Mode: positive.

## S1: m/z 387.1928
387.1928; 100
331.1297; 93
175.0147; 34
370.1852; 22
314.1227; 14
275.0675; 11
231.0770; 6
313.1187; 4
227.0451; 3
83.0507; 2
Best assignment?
Mass differences fit C4H8 to 331.1297. Ranked ion formulas (unconfirmed): C19H32O6P+, score 0.24. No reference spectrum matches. RT 0.8 min.

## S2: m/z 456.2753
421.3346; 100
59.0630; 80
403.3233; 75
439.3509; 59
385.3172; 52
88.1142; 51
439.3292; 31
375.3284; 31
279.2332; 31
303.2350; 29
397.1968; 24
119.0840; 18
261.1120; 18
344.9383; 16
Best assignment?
Formula: undetermined. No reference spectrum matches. RT 1.0 min.

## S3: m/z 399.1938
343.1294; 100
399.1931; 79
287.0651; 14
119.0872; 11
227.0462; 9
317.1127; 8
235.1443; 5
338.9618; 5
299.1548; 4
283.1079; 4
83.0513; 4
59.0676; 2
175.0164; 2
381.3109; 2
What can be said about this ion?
Ranked ion formulas (unconfirmed): C22H27N2O5+, score 0.13. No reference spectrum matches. RT 0.9 min.

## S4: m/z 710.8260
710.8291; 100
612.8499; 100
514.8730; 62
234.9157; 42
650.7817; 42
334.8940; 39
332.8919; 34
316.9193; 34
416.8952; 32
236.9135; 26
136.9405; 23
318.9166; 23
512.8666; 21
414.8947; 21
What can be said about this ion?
Reads as salt cluster ion (C9H13O20PNa7K2+). Estimated probability 0.53. RT 0.5 min.

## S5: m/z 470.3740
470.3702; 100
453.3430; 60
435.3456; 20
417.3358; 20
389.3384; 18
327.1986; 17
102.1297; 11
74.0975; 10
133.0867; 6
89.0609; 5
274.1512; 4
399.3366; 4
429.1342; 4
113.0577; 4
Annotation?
Small ions: 133.0867 C6H13O3+, 74.0975 C4H12N+. Formula: undetermined. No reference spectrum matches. RT 0.9 min.

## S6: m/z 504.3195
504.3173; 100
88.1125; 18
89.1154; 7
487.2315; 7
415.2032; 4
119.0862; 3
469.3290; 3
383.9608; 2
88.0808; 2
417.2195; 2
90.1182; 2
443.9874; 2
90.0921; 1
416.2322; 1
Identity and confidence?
Small ions: 119.0862 C9H11+, 90.0921 C4H12NO+, 88.1125 C5H14N+. Formula: undetermined. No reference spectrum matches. RT 0.6 min.

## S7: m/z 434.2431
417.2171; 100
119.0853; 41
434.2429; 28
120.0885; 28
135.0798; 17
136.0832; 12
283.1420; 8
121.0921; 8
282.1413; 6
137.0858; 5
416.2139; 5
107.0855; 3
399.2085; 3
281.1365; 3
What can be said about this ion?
Mass differences fit NH3 to 417.2171. Ranked ion formulas (unconfirmed): C26H32N3O3+, score 0.88. The first would be C26H31N3O3 as [M+H]+. Assuming C26H32N3O3+: main product ions: 417.2171 C26H29N2O3+, 283.1420 C17H19N2O2+, 135.0798 C9H11O+, 119.0853 C9H11+. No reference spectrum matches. RT 0.7 min.

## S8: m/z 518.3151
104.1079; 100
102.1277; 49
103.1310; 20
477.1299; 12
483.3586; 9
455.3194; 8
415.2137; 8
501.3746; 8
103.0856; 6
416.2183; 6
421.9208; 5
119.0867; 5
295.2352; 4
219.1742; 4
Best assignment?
Small ions: 104.1079 C5H14NO+, 103.0856 C4H11N2O+, 102.1277 C6H16N+. Commonly read as 104.1079 (choline), though other structures fit. Formula: undetermined. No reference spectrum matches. RT 0.6 min.

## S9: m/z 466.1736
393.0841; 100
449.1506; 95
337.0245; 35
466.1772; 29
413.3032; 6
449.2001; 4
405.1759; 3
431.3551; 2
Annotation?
Ranked ion formulas (unconfirmed): C28H24N3O4+, score 0.29; C19H32NO10S+, score 0.19. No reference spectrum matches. RT 1.0 min.

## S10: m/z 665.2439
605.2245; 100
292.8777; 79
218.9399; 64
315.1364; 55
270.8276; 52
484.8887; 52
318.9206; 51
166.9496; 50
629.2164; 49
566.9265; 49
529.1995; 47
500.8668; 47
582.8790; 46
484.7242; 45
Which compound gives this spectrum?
Mass differences fit C2H4O2 to 605.2245. Formula: undetermined. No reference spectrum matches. RT 0.4 min.

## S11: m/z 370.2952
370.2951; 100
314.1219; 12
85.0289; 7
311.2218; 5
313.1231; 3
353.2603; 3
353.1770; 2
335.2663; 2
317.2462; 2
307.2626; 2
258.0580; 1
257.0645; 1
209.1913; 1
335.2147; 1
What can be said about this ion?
Ion formula C21H40NO4+; adduct and structure open. RT 0.8 min.

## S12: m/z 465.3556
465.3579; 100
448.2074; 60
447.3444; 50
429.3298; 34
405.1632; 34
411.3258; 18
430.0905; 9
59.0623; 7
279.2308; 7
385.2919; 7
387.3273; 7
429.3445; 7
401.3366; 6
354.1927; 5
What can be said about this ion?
Ion formula probably C28H49O5+. This scan alone may not settle the call. RT 0.9 min.

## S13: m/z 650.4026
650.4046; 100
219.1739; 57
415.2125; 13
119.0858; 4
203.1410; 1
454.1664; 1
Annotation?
Small ions: 119.0858 C9H11+. Ranked ion formulas (unconfirmed): C37H57NNaO7+, score 0.10. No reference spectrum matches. RT 0.6 min.

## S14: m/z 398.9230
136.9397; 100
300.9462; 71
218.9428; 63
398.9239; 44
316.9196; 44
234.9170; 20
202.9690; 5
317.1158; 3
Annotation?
Likely inorganic or metal-containing ion. Estimated probability 0.80. RT 0.4 min.

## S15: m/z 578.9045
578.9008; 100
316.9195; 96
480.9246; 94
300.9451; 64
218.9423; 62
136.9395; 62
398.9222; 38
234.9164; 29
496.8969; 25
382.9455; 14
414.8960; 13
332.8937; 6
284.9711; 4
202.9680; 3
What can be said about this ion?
Likely inorganic or metal-containing ion. Estimated probability 0.80. RT 0.4 min.

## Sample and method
Study design: Aedes albopictus were reared under short-day (diapause-inducing) or long-day (diapause-averting) photoperiod. Eggs were snap-frozen 11 days after oviposition. The study compares metabolomic and lipidomic profiles of diapausing and non-diapausing eggs.
Run type: standard
Method: QTOF positive mode
Material: pooled human plasma standard
Data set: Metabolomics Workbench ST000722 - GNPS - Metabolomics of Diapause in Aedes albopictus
